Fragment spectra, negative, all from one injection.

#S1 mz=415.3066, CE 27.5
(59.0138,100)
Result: Likely formula C23H44O6 ([M-H]-, ion C23H43O6-).
Assigned peaks: 59.0138 = C2H3O2-

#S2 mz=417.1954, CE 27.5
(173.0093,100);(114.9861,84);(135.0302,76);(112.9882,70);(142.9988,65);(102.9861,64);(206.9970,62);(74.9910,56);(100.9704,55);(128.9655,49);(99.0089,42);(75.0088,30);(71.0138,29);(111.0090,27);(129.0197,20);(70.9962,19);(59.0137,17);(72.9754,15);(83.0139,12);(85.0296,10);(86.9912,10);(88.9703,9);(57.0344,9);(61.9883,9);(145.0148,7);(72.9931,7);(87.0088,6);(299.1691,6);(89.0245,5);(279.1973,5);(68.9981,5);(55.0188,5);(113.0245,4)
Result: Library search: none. Candidate ion formulas, none certain: C20H33O7S-, score 0.51. The first would be C20H34O7S as [M-H]-. Under C20H33O7S-: assigned ions: 299.1691 C16H27O3S-, 279.1973 C17H27O3-, 206.9970 C6H7O6S-, 173.0093 C6H5O6-, 145.0148 C5H5O5-, 142.9988 C5H3O5-, 135.0302 C4H7O5-, 129.0197 C5H5O4-, 128.9655 C4HO3S-, 114.9861 C4H3O2S-, 113.0245 C5H5O3-, 112.9882 C4HO4-, 111.0090 C5H3O3-, 102.9861 C3H3O2S-, 100.9704 C3HO2S-, 99.0089 C4H3O3-, 89.0245 C3H5O3-, 88.9703 C2HO2S-, 87.0088 C3H3O3-, 86.9912 C3H3OS-, 85.0296 C4H5O2-, 83.0139 C4H3O2-, 75.0088 C2H3O3-, 74.9910 C2H3OS-, 72.9931 C2HO3-, 72.9754 C2HOS-, 71.0138 C3H3O2-, 70.9962 C3H3S-, 68.9981 C3HO2-, 59.0137 C2H3O2-, 57.0344 C3H5O-, 55.0188 C3H3O-.

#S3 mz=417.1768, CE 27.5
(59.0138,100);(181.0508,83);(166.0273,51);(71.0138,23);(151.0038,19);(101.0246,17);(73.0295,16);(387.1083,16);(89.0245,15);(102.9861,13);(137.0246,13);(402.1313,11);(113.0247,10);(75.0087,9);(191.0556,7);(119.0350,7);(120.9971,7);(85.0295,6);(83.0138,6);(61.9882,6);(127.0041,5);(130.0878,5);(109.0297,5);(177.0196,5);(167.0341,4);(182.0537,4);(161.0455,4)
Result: Best ion formula, uncertain: C19H29O10-.
Assigned peaks: 191.0556 = C7H11O6-; 181.0508 = C9H9O4-; 177.0196 = C9H5O4-; 166.0273 = C8H6O4-•; 161.0455 = C6H9O5-; 137.0246 = C7H5O3-; 127.0041 = C5H3O4-; 119.0350 = C4H7O4-; 113.0247 = C5H5O3-; 109.0297 = C6H5O2-; 101.0246 = C4H5O3-; 89.0245 = C3H5O3-; 85.0295 = C4H5O2-; 83.0138 = C4H3O2-; 75.0087 = C2H3O3-; 73.0295 = C3H5O2-; 71.0138 = C3H3O2-; 59.0138 = C2H3O2-

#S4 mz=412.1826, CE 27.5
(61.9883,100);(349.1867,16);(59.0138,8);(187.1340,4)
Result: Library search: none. Candidate ion formulas, none certain: C16H30NO11-, score 0.86; C17H34NO6S2-, score 0.08. Under C16H30NO11-: fragment formulas: 187.1340 C10H19O3-, 59.0138 C2H3O2-.

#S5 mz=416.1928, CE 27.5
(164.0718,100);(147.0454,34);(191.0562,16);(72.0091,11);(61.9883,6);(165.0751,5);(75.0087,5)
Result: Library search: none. Candidate ion formulas, none certain: C19H30NO9-, score 0.88. Under C19H30NO9-: fragments: 191.0562 C7H11O6-, 164.0718 C9H10NO2-, 147.0454 C9H7O2-, 75.0087 C2H3O3-, 72.0091 C2H2NO2-.

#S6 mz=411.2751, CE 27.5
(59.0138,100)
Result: Likely formula C23H40O6 ([M-H]-, ion C23H39O6-).
Assigned peaks: 59.0138 = C2H3O2-

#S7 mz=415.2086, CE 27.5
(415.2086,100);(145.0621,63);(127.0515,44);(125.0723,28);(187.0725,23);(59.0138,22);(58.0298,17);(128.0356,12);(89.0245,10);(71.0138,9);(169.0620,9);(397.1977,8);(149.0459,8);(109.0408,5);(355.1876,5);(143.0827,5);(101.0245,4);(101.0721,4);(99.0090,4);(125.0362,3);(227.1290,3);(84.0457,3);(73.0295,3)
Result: Likely formula C19H32N2O8 ([M-H]-, ion C19H31N2O8-). Class: Carboxylic acids and derivatives.
Assigned peaks: 415.2086 = C19H31N2O8- (precursor); 397.1977 = C19H29N2O7- loss of H2O; 355.1876 = C17H27N2O6- loss of C2H4O2; 227.1290 = C12H19O4-; 187.0725 = C7H11N2O4-; 169.0620 = C7H9N2O3-; 149.0459 = C5H9O5-; 145.0621 = C5H9N2O3-; 143.0827 = C6H11N2O2-; 128.0356 = C5H6NO3-; 127.0515 = C5H7N2O2-; 125.0723 = C6H9N2O-; 125.0362 = C5H5N2O2-; 109.0408 = C5H5N2O-; 101.0721 = C4H9N2O-; 101.0245 = C4H5O3-; 99.0090 = C4H3O3-; 89.0245 = C3H5O3-; 84.0457 = C4H6NO-; 73.0295 = C3H5O2-; 71.0138 = C3H3O2-; 59.0138 = C2H3O2-; 58.0298 = C2H4NO-

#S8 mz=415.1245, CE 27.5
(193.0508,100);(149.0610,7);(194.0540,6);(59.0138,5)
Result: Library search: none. Candidate ion formulas, none certain: C19H19N4O7-, score 0.11.

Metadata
Study organism: Coriandrum sativum
Mass spectrometer: Q Exactive
Project: Reference metabolome of Coriandrum sativum, several tissues, redundant spectra removed
